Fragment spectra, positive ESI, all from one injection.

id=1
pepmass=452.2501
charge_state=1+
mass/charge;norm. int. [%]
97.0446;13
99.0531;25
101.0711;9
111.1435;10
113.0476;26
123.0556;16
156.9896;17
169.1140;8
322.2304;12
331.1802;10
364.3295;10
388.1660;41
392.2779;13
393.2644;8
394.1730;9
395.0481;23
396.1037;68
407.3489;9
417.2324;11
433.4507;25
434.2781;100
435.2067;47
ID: Low-mass fragments fit 123.0556 C6H7N2O+, 101.0711 C4H9N2O+. It comes off at 224 s.

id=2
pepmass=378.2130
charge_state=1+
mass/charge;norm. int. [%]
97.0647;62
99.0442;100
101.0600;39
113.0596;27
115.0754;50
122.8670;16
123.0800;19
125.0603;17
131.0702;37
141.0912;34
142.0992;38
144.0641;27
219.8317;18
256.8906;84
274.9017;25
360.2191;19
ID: Ion formula probably C17H32NO8+. This spectrum alone may not be enough to confirm it. (p = 0.58). It comes off at 227 s.
Assigned peaks: 97.0647 = C6H9O+; 99.0442 = C5H7O2+; 101.0600 = C5H9O2+; 113.0596 = C6H9O2+; 115.0754 = C6H11O2+; 123.0800 = C8H11O+; 125.0603 = C7H9O2+; 131.0702 = C6H11O3+; 141.0912 = C8H13O2+

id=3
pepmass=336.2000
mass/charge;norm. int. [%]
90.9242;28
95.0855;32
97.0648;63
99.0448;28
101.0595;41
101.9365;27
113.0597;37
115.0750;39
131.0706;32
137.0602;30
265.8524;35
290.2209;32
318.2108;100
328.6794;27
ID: Ion formula probably C15H30NO7+. Another ion of the same compound would help confirm this. (p = 0.55). It comes off at 209 s.
Assigned peaks: 95.0855 = C7H11+; 97.0648 = C6H9O+; 99.0448 = C5H7O2+; 101.0595 = C5H9O2+; 113.0597 = C6H9O2+; 115.0750 = C6H11O2+; 131.0706 = C6H11O3+; 137.0602 = C8H9O2+

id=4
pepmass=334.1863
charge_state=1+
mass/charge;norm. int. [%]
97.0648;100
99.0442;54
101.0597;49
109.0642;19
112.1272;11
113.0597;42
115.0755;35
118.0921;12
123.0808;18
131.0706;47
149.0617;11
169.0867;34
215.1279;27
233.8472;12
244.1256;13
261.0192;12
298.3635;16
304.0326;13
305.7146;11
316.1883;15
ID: Ion C15H28NO7+, likely [M+NH4]+ of C15H24O7; structure open. A better scan would help confirm this. (p = 0.75). It comes off at 216 s.
Assigned peaks: 97.0648 = C6H9O+; 99.0442 = C5H7O2+; 101.0597 = C5H9O2+; 109.0642 = C7H9O+; 113.0597 = C6H9O2+; 115.0755 = C6H11O2+; 123.0808 = C8H11O+; 131.0706 = C6H11O3+; 169.0867 = C9H13O3+; 215.1279 = C11H19O4+

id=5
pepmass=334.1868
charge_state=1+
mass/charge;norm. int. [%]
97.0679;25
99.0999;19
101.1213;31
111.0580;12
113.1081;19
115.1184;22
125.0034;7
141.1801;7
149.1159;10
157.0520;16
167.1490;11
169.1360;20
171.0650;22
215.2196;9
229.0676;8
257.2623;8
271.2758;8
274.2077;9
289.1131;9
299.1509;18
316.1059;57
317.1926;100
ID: Composition C15H28NO7+; not identified further. A better scan would help confirm this. Much of the strong signal is not assigned to this ion. It comes off at 206 s.

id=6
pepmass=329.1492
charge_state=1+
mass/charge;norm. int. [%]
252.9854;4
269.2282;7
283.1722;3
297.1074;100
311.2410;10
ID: Composition C18H21N2O4+; not identified further. A better scan would help confirm this. Much of the strong signal is not assigned to this ion. It comes off at 199 s.

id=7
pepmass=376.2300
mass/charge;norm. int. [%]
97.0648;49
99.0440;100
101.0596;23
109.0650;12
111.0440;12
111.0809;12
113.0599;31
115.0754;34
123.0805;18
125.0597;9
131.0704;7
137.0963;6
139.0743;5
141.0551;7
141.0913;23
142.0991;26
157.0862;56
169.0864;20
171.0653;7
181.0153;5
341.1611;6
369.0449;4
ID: Ranked ion formulas (unconfirmed): C16H35NNaO7+ 0.78. If right, neutral C16H35NO7, [M+Na]+. Under C16H35NNaO7+: peaks explained: 171.0653 C8H11O4+, 169.0864 C9H13O3+, 157.0862 C8H13O3+, 141.0913 C8H13O2+, 141.0551 C7H9O3+, 137.0963 C9H13O+, 131.0704 C6H11O3+, 125.0597 C7H9O2+, 123.0805 C8H11O+, 115.0754 C6H11O2+, 113.0599 C6H9O2+, 111.0809 C7H11O+, 111.0440 C6H7O2+, 109.0650 C7H9O+, 101.0596 C5H9O2+, 99.0440 C5H7O2+, 97.0648 C6H9O+. It comes off at 212 s.

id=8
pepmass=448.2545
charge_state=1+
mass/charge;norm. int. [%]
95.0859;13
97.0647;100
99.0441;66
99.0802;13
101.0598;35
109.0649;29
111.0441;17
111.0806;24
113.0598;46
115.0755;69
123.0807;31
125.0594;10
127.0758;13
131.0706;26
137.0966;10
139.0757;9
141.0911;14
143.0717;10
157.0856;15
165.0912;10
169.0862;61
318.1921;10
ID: Ion formula probably C21H38NO9+. (p = 0.59). It comes off at 213 s.
Assigned peaks: 95.0859 = C7H11+; 97.0647 = C6H9O+; 99.0441 = C5H7O2+; 99.0802 = C6H11O+; 101.0598 = C5H9O2+; 109.0649 = C7H9O+; 111.0441 = C6H7O2+; 111.0806 = C7H11O+; 113.0598 = C6H9O2+; 115.0755 = C6H11O2+; 123.0807 = C8H11O+; 125.0594 = C7H9O2+; 127.0758 = C7H11O2+; 131.0706 = C6H11O3+; 137.0966 = C9H13O+; 139.0757 = C8H11O2+; 141.0911 = C8H13O2+; 157.0856 = C8H13O3+; 165.0912 = C10H13O2+; 169.0862 = C9H13O3+; 318.1921 = C15H28NO6+

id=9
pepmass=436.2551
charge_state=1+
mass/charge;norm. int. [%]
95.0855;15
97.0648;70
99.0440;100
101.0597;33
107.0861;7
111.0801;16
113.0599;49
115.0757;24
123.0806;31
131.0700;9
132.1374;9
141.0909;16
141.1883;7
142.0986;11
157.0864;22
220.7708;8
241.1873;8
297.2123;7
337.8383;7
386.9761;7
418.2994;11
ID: Ion C20H38NO9+, likely [M+NH4]+ of C20H34O9; structure open. A better scan would help confirm this. (p = 0.77). It comes off at 199 s.
Assigned peaks: 95.0855 = C7H11+; 97.0648 = C6H9O+; 99.0440 = C5H7O2+; 101.0597 = C5H9O2+; 107.0861 = C8H11+; 111.0801 = C7H11O+; 113.0599 = C6H9O2+; 115.0757 = C6H11O2+; 123.0806 = C8H11O+; 131.0700 = C6H11O3+; 141.0909 = C8H13O2+; 157.0864 = C8H13O3+

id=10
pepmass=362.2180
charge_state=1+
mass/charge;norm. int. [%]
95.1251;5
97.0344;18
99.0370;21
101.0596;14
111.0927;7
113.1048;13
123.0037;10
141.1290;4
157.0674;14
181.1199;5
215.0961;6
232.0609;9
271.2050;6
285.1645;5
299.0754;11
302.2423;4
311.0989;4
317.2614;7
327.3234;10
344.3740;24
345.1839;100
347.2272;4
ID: Composition C17H32NO7+; not identified further. A better scan would help confirm this. Much of the strong signal is not assigned to this ion. It comes off at 205 s.

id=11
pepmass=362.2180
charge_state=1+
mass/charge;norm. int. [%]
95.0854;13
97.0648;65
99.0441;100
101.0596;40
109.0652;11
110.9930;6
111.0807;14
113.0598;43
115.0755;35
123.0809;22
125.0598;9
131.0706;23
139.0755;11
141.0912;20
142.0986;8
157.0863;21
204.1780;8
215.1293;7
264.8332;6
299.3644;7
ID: Ion C17H32NO7+, likely [M+NH4]+ of C17H28O7; structure open. (p = 0.79). It comes off at 205 s.
Assigned peaks: 95.0854 = C7H11+; 97.0648 = C6H9O+; 99.0441 = C5H7O2+; 101.0596 = C5H9O2+; 109.0652 = C7H9O+; 110.9930 = CH3O6+; 111.0807 = C7H11O+; 113.0598 = C6H9O2+; 115.0755 = C6H11O2+; 123.0809 = C8H11O+; 125.0598 = C7H9O2+; 131.0706 = C6H11O3+; 139.0755 = C8H11O2+; 141.0912 = C8H13O2+; 157.0863 = C8H13O3+

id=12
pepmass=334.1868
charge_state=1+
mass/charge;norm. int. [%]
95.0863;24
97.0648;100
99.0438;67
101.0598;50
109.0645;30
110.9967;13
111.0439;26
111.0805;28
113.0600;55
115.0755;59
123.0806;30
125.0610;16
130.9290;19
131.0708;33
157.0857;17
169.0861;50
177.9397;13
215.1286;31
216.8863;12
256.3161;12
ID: Ion C15H28NO7+, likely [M+NH4]+ of C15H24O7; structure open. A better scan would help confirm this. (p = 0.75). It comes off at 205 s.
Assigned peaks: 95.0863 = C7H11+; 97.0648 = C6H9O+; 99.0438 = C5H7O2+; 101.0598 = C5H9O2+; 109.0645 = C7H9O+; 111.0439 = C6H7O2+; 111.0805 = C7H11O+; 113.0600 = C6H9O2+; 115.0755 = C6H11O2+; 123.0806 = C8H11O+; 131.0708 = C6H11O3+; 157.0857 = C8H13O3+; 169.0861 = C9H13O3+; 215.1286 = C11H19O4+

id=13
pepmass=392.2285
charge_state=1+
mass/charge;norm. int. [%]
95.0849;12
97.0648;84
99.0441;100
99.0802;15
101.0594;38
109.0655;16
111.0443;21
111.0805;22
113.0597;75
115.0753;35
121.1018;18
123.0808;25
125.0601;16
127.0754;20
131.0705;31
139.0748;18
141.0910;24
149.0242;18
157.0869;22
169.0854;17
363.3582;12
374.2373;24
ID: Ion formula probably C18H34NO8+. (p = 0.64). It comes off at 221 s.
Assigned peaks: 95.0849 = C7H11+; 97.0648 = C6H9O+; 99.0441 = C5H7O2+; 99.0802 = C6H11O+; 101.0594 = C5H9O2+; 109.0655 = C7H9O+; 111.0443 = C6H7O2+; 111.0805 = C7H11O+; 113.0597 = C6H9O2+; 115.0753 = C6H11O2+; 121.1018 = C9H13+; 123.0808 = C8H11O+; 125.0601 = C7H9O2+; 127.0754 = C7H11O2+; 131.0705 = C6H11O3+; 139.0748 = C8H11O2+; 141.0910 = C8H13O2+; 149.0242 = C8H5O3+; 157.0869 = C8H13O3+; 169.0854 = C9H13O3+

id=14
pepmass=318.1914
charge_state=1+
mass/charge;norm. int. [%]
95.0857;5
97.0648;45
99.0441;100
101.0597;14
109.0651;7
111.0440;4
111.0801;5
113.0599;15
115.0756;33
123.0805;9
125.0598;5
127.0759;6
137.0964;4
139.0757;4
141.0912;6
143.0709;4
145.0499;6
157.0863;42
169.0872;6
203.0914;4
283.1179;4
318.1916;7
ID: Ion C15H28NO6+, likely [M+NH4]+ of C15H24O6; structure open. (p = 0.88). It comes off at 229 s.
Assigned peaks: 95.0857 = C7H11+; 97.0648 = C6H9O+; 99.0441 = C5H7O2+; 101.0597 = C5H9O2+; 109.0651 = C7H9O+; 111.0801 = C7H11O+; 113.0599 = C6H9O2+; 115.0756 = C6H11O2+; 123.0805 = C8H11O+; 125.0598 = C7H9O2+; 127.0759 = C7H11O2+; 137.0964 = C9H13O+; 141.0912 = C8H13O2+; 145.0499 = C6H9O4+; 157.0863 = C8H13O3+; 203.0914 = C9H15O5+; 318.1916 = C15H28NO6+ (precursor)
Possible structures for C15H24O6 [M+NH4]+ (probability): CC=COC1C(C2COC(C)(C)O2)OC2OC(C)(C)OC21 (11%); other (89%)

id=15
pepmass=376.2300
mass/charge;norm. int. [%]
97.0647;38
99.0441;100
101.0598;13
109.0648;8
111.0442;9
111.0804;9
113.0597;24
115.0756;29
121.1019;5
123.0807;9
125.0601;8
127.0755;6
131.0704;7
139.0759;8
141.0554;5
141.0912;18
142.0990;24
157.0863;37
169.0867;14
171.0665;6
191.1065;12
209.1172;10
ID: Ranked ion formulas (unconfirmed): C16H35NNaO7+ 0.79. If right, neutral C16H35NO7, [M+Na]+. Under C16H35NNaO7+: assigned ions: 191.1065 C12H15O2+, 169.0867 C9H13O3+, 157.0863 C8H13O3+, 141.0912 C8H13O2+, 141.0554 C7H9O3+, 139.0759 C8H11O2+, 131.0704 C6H11O3+, 127.0755 C7H11O2+, 125.0601 C7H9O2+, 123.0807 C8H11O+, 121.1019 C9H13+, 115.0756 C6H11O2+, 113.0597 C6H9O2+, 111.0804 C7H11O+, 111.0442 C6H7O2+, 109.0648 C7H9O+, 101.0598 C5H9O2+, 99.0441 C5H7O2+, 97.0647 C6H9O+. It comes off at 201 s.

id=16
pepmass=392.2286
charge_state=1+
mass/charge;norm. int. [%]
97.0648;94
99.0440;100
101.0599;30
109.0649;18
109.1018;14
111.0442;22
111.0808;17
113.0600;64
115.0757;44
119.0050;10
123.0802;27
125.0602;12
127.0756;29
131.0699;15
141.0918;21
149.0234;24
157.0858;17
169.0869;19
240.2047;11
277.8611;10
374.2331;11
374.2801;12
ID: Ion formula probably C18H34NO8+. (p = 0.64). It comes off at 208 s.
Assigned peaks: 97.0648 = C6H9O+; 99.0440 = C5H7O2+; 101.0599 = C5H9O2+; 109.0649 = C7H9O+; 109.1018 = C8H13+; 111.0442 = C6H7O2+; 111.0808 = C7H11O+; 113.0600 = C6H9O2+; 115.0757 = C6H11O2+; 123.0802 = C8H11O+; 125.0602 = C7H9O2+; 127.0756 = C7H11O2+; 131.0699 = C6H11O3+; 141.0918 = C8H13O2+; 149.0234 = C8H5O3+; 157.0858 = C8H13O3+; 169.0869 = C9H13O3+

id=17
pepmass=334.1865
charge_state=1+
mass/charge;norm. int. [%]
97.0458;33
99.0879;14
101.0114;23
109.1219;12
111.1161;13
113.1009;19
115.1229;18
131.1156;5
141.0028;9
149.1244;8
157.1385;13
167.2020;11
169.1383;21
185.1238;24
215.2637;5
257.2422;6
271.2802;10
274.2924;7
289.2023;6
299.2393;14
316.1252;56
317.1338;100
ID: Composition C15H28NO7+; not identified further. A better scan would help confirm this. It comes off at 228 s.

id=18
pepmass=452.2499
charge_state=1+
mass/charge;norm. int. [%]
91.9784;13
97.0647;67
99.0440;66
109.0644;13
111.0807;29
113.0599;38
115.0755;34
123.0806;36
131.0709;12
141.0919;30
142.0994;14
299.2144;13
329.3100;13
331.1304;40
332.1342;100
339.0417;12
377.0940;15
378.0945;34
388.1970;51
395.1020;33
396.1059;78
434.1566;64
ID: Low-mass fragments fit 141.0919 C8H13O2+, 131.0709 C6H11O3+, 123.0806 C8H11O+, 115.0755 C6H11O2+, 113.0599 C6H9O2+, 111.0807 C7H11O+. It comes off at 211 s.

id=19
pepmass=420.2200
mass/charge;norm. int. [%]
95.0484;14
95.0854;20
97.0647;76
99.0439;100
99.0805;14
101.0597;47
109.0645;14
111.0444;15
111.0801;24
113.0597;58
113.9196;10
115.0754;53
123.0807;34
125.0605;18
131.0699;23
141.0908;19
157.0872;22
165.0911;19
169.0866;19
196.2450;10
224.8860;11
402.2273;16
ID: Ranked ion formulas (unconfirmed): C23H34NO4S+ 0.52. If right, neutral C23H33NO4S, [M+H]+. Under C23H34NO4S+: assigned ions: 169.0866 C9H13O3+, 165.0911 C10H13O2+, 141.0908 C8H13O2+, 131.0699 C6H11O3+, 125.0605 C7H9O2+, 123.0807 C8H11O+, 115.0754 C6H11O2+, 113.0597 C6H9O2+, 111.0801 C7H11O+, 111.0444 C6H7O2+, 109.0645 C7H9O+, 101.0597 C5H9O2+, 99.0805 C6H11O+, 99.0439 C5H7O2+, 97.0647 C6H9O+, 95.0854 C7H11+, 95.0484 C6H7O+. It comes off at 201 s.

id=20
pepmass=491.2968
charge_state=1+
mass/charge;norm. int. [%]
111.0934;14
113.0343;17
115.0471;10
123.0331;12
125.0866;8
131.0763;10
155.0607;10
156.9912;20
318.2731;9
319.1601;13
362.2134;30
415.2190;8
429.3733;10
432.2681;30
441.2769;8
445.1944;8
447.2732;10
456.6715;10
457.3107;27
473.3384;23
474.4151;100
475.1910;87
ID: Precursor loses H2S to 457.3107. Low-mass fragments fit 113.0343 C4H5N2O2+. It comes off at 225 s.

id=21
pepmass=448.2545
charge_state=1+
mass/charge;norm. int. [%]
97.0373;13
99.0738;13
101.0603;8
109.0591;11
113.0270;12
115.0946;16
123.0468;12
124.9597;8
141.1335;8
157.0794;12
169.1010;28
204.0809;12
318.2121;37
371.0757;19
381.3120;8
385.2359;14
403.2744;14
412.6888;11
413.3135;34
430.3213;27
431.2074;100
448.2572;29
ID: Low-mass fragments fit 169.1010 C13H13+, 101.0603 C5H9O2+. It comes off at 214 s.

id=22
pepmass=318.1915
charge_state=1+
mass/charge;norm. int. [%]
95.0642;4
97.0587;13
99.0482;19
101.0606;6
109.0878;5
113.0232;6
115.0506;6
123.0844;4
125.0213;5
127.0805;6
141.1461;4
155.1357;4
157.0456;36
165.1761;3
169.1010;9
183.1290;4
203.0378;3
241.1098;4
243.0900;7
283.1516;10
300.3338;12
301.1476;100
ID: Composition C15H28NO6+; not identified further. A better scan would help confirm this. Much of the strong signal is not assigned to this ion. It comes off at 220 s.

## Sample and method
Source: Homo sapiens
Acquired on: LTQ Velos ETD
This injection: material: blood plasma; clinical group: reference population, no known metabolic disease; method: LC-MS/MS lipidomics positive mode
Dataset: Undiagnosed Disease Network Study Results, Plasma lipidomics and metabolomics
